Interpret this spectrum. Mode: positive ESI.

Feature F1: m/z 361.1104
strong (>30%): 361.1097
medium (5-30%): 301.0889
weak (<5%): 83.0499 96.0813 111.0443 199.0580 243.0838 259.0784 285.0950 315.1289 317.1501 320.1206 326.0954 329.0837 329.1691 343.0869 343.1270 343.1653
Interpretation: Precursor loses C2H4O2 to 301.0889, C6H10O5 to 199.0580. Tentative composition C13H22NaO10+. It comes off at 3.0 min.

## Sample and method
Species named by the depositors: Microbiota
Mass spectrometer: Q Exactive
Method: Q Exactive
Material: coral reef dissolved organic matter
Dataset: 190325 TX CU18 MCSMAC MeOH H20 FA
Keywords: DOM, Coral Reef
